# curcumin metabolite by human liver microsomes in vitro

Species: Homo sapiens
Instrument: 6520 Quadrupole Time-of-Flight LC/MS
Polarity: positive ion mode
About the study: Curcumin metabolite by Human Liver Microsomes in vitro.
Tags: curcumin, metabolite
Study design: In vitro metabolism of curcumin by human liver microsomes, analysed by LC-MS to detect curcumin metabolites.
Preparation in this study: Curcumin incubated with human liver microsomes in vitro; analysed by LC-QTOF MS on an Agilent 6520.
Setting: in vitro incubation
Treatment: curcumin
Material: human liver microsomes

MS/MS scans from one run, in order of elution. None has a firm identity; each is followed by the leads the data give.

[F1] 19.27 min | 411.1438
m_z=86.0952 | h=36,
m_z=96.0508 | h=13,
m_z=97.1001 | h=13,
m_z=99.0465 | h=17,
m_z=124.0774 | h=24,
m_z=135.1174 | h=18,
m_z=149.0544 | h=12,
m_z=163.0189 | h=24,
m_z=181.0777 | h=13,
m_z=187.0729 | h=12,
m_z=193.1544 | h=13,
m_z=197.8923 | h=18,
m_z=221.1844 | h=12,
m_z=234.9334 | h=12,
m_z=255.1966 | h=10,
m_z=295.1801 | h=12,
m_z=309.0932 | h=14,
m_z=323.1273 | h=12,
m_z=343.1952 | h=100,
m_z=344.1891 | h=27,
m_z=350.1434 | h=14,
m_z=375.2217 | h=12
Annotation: Small ions: 135.1174 C10H15+, 97.1001 C7H13+, 86.0952 C5H12N+. Possible markers: 86.0952 (leucine or isoleucine immonium).

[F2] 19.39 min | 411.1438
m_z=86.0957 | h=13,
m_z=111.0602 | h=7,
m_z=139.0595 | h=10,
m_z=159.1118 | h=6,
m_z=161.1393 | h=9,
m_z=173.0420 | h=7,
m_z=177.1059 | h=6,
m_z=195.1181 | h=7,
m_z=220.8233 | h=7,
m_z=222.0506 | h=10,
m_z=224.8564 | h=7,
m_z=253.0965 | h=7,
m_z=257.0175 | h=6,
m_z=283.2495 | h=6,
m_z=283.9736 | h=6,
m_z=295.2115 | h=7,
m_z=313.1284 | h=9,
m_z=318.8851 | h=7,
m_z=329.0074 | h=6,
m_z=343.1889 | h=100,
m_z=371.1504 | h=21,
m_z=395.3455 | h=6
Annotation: Small ions: 161.1393 C6H17N4O+, 86.0957 C5H12N+.

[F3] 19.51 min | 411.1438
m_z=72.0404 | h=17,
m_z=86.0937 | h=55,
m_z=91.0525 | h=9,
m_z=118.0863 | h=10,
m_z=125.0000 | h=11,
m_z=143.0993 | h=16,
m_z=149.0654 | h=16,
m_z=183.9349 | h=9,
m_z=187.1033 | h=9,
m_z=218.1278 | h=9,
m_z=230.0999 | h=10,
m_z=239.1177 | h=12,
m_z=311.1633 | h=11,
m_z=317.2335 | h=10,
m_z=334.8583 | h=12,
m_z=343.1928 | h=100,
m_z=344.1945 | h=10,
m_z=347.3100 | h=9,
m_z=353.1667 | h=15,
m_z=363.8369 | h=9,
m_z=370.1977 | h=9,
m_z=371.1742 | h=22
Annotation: Small ions: 118.0863 C5H12NO2+.

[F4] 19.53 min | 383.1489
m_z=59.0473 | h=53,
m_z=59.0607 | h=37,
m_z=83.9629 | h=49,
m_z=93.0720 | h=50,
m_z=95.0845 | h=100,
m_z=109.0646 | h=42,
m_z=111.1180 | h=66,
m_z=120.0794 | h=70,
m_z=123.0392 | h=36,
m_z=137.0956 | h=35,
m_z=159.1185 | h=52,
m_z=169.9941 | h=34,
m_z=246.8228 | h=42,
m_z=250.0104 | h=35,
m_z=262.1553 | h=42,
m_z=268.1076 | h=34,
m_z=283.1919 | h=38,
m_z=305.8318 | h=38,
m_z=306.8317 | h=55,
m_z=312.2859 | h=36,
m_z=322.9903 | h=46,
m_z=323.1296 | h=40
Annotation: Small ions: 95.0845 C7H11+, 59.0607 C2H7N2+.

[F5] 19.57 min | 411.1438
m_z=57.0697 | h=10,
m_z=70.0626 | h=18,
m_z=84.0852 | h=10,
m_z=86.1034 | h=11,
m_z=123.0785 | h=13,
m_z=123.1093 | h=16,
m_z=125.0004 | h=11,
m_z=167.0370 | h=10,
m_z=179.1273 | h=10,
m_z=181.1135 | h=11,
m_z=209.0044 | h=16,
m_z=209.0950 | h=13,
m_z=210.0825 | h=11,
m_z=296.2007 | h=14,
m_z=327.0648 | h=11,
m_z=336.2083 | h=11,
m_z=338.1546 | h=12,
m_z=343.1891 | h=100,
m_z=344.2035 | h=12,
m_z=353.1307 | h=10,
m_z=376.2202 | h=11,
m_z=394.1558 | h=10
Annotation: Small ions: 57.0697 C4H9+.

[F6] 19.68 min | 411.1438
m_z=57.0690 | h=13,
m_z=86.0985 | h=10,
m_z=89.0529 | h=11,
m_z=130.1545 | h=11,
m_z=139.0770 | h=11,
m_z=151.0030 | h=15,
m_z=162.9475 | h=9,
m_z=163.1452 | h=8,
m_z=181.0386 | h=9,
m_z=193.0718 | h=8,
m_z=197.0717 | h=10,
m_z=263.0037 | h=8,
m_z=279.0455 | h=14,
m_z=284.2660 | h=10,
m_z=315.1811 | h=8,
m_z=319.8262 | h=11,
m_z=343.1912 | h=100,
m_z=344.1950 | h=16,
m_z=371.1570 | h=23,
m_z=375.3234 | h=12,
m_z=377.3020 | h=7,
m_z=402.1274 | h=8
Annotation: Best ion formula, uncertain: C23H23O7+. Some main peaks are unassigned, so the spectrum may be mixed.

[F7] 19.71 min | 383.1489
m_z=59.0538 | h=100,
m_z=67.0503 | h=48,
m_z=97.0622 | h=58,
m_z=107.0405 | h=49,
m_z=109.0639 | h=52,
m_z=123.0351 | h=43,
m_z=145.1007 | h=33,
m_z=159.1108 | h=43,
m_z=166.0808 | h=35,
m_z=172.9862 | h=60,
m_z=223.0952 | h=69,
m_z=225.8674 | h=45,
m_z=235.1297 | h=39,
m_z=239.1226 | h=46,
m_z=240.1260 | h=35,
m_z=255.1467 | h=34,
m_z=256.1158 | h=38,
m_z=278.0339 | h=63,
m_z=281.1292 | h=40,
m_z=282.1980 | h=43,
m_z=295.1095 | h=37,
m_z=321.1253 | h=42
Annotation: Small ions: 145.1007 C11H13+.

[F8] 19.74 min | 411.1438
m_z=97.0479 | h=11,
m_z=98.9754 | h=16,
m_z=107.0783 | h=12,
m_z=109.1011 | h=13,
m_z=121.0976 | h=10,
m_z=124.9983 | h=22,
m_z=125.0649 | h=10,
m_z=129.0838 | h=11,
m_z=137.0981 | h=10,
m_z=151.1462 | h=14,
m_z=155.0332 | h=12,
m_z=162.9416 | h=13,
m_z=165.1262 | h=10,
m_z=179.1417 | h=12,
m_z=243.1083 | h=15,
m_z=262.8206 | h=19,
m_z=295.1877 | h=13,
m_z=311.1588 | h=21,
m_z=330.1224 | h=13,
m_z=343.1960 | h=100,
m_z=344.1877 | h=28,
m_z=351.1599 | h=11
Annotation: Small ions: 109.1011 C8H13+.

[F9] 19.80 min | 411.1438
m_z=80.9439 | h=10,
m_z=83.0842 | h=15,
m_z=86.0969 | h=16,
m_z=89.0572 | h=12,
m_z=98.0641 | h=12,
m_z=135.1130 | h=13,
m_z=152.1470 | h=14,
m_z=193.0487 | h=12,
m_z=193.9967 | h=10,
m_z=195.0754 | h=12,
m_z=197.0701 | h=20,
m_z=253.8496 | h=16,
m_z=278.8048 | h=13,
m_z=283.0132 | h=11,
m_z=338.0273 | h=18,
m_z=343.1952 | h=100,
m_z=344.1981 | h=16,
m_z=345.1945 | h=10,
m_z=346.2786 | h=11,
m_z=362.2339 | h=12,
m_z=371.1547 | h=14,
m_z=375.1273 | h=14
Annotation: Small ions: 86.0969 C5H12N+. Possible markers: 86.0969 (leucine or isoleucine immonium).

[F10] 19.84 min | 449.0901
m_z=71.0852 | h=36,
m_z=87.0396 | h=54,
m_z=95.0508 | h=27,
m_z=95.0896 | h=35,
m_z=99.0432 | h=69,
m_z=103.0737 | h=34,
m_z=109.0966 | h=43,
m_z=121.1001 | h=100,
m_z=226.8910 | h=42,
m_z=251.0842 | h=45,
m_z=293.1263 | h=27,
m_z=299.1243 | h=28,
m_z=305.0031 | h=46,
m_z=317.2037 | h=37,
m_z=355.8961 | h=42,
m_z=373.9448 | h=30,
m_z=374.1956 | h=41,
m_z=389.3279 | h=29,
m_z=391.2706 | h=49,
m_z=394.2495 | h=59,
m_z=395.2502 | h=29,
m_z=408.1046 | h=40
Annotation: Small ions: 121.1001 C9H13+, 71.0852 C5H11+.

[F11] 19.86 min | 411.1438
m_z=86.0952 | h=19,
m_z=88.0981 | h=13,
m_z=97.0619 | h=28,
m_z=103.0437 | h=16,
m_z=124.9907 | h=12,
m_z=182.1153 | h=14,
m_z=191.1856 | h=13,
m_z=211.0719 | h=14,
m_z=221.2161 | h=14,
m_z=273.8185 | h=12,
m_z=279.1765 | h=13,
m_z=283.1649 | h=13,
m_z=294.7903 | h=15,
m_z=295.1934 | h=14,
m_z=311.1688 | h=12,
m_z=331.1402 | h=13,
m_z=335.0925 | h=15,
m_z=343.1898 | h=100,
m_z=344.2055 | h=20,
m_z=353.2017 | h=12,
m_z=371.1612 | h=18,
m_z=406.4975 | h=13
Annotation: Small ions: 86.0952 C5H12N+. Possible markers: 86.0952 (leucine or isoleucine immonium).

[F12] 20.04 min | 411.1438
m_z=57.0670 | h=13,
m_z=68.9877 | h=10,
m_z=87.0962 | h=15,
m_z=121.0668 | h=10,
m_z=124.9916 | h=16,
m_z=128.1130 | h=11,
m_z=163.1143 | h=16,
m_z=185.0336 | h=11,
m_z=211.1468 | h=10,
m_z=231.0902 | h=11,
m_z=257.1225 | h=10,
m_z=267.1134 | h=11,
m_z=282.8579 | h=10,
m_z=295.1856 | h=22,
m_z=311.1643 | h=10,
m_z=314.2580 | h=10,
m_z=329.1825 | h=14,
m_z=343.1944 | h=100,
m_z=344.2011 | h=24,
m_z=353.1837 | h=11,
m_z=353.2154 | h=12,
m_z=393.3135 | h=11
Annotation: Unknown.

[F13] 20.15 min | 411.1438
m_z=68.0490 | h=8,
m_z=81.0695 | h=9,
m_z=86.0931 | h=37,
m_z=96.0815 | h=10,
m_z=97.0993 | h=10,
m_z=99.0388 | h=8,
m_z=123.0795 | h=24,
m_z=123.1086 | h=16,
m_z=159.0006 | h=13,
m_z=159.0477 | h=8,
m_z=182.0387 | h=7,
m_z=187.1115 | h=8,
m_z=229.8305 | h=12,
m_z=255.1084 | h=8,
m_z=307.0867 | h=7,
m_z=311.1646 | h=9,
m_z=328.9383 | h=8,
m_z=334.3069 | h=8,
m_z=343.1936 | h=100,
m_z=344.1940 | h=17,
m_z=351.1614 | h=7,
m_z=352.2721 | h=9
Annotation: Small ions: 96.0815 C6H10N+, 81.0695 C6H9+, 68.0490 C4H6N+.

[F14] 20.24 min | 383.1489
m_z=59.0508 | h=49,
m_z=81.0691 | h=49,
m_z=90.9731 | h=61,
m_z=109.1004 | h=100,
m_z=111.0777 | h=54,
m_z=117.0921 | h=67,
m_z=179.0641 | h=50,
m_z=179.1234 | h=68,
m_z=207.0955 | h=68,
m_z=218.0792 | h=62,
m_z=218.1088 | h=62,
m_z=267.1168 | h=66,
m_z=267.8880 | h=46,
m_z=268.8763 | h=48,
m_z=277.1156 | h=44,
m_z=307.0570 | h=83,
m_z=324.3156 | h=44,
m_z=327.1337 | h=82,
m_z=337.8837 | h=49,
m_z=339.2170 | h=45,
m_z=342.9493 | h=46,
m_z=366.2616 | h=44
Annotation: Best ion formula, uncertain: C22H23O6+. Some main peaks are unassigned, so the spectrum may be mixed.

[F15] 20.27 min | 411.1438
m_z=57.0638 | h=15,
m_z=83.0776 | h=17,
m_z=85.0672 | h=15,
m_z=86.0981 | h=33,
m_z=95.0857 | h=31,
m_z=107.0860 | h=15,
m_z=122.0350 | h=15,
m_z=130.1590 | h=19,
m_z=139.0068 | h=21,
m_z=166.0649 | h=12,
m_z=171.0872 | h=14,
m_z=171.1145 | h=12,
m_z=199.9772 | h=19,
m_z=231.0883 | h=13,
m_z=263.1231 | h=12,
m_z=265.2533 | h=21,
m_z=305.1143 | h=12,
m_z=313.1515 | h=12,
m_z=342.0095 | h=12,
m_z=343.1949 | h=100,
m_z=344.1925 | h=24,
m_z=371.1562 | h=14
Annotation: Small ions: 130.1590 C8H20N+, 107.0860 C8H11+, 95.0857 C7H11+.

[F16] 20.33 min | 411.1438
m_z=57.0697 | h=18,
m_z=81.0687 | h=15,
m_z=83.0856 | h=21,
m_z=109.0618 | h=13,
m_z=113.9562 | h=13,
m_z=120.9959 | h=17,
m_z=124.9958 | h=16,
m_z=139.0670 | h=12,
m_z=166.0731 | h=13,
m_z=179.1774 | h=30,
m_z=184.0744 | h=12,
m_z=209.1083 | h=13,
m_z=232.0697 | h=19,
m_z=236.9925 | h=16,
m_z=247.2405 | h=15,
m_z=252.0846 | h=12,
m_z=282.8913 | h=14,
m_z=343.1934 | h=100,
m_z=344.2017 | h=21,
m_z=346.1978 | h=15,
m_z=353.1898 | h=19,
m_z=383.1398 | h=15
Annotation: Best ion formula, uncertain: C23H23O7+. This scan alone may not settle the call. Some main peaks are unassigned, so the spectrum may be mixed.

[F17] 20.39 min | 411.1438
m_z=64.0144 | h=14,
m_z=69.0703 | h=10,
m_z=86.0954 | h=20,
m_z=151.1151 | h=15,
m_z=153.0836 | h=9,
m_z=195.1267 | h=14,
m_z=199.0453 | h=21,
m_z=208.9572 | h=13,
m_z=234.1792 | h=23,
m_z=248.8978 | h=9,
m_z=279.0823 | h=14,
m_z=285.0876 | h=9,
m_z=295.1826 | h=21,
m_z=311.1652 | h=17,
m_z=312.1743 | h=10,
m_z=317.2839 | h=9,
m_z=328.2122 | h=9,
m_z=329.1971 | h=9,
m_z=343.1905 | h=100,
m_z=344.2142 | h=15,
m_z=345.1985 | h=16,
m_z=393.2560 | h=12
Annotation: Small ions: 86.0954 C5H12N+, 69.0703 C5H9+. Possible markers: 86.0954 (leucine or isoleucine immonium).

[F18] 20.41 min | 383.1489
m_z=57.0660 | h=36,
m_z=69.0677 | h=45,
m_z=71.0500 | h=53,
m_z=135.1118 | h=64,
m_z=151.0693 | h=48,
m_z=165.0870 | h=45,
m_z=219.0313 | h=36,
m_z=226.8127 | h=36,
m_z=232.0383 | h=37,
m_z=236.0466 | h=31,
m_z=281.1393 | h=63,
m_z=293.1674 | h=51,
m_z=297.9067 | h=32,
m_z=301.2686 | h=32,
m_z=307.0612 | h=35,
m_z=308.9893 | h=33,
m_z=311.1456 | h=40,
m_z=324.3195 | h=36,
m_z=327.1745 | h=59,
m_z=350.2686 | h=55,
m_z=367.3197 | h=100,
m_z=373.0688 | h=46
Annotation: Small ions: 135.1118 C5H15N2O2+.

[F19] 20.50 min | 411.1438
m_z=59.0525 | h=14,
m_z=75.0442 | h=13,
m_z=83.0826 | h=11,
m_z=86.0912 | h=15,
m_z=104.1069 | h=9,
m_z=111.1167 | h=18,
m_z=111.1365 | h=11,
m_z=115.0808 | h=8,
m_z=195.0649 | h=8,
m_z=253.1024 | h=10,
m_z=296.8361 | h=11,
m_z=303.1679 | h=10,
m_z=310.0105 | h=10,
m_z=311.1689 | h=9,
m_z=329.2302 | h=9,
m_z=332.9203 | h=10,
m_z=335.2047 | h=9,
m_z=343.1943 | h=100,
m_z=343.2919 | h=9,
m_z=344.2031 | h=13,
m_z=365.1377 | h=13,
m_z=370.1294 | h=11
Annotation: Best ion formula, uncertain: C23H23O7+. Some main peaks are unassigned, so the spectrum may be mixed.

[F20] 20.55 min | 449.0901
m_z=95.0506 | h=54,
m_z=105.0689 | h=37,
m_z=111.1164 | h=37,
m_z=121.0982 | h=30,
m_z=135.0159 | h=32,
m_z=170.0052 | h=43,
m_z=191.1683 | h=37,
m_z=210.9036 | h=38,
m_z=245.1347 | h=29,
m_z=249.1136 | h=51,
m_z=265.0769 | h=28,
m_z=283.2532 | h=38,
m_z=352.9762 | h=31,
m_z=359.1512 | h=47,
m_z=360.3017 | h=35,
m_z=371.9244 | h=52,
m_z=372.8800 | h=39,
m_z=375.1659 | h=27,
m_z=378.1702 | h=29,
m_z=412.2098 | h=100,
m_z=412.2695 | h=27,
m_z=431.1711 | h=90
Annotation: Small ions: 111.1164 C8H15+, 105.0689 C8H9+.

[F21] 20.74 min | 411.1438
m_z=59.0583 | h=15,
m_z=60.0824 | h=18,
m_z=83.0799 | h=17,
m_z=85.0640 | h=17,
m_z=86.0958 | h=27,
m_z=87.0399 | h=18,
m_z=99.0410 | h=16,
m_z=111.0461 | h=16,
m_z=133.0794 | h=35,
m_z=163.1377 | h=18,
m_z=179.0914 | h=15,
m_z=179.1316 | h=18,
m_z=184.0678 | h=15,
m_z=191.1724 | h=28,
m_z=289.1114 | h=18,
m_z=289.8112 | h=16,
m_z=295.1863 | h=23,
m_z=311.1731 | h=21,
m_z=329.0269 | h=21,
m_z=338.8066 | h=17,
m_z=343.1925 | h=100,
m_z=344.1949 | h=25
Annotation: Small ions: 86.0958 C5H12N+. Possible markers: 86.0958 (leucine or isoleucine immonium).

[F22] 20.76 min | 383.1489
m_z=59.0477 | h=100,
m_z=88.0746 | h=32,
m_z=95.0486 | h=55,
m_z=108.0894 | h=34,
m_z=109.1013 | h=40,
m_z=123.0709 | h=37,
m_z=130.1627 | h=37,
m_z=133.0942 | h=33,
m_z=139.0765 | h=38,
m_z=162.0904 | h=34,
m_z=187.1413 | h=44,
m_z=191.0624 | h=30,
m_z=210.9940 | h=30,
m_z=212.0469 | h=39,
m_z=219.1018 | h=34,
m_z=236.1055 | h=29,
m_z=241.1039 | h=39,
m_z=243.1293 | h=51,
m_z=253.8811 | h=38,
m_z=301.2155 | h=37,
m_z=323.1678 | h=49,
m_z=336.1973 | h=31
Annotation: Small ions: 109.1013 C8H13+, 88.0746 C4H10NO+.
